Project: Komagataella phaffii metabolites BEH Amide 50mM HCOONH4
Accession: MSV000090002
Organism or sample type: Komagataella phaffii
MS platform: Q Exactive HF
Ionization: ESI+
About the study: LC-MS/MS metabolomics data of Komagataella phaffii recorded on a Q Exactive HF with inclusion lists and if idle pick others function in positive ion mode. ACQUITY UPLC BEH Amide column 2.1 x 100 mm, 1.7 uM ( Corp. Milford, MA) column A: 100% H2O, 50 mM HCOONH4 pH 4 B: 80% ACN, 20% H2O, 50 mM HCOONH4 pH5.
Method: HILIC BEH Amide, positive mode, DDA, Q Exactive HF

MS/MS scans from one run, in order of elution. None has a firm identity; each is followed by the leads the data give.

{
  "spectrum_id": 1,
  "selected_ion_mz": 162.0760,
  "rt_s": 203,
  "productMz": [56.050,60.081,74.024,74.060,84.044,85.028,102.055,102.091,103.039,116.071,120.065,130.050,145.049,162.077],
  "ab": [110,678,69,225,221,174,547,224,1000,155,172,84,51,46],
  "annotation": ["C3H6N+","C3H10N+","C2H4NO2+ (loss of C4H8O2)","C3H8NO+ (loss of C3H4O3)","C4H6NO+ (loss of C2H6O3)","C4H5O2+ (loss of C2H7NO2)","C4H8NO2+ (loss of C2H4O2)","","C4H7O3+ (loss of C2H5NO)","C5H10NO2+ (loss of CH2O2)","C4H10NO3+ (loss of C2H2O)","C5H8NO3+ (loss of CH4O)","C6H9O4+ (loss of NH3)","C6H12NO4+ (precursor)"]
}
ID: Tentatively Glutamic acid gamma methyl ester, COC(=O)CCC(N)C(=O)O (C6H11NO4, [M+H]+).
Candidates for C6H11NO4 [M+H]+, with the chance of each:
66% Glutamic acid gamma methyl ester, COC(=O)CCC(N)C(=O)O
3% methyl glutamate, COC(=O)C(N)CCC(=O)O
31% none of these

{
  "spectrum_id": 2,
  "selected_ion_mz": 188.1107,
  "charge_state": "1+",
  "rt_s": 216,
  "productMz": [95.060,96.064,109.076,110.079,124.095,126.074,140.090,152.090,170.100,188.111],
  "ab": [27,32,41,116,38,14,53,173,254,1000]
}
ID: Mass differences fit H2O to 170.100, 2 H2O to 152.090, CH2O2 + H2O to 124.095. No confident formula. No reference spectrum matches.

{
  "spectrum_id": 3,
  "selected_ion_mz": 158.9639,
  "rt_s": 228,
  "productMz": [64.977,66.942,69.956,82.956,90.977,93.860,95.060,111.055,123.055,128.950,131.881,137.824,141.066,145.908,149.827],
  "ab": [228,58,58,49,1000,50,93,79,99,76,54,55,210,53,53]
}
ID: Likely inorganic or metal-containing ion.
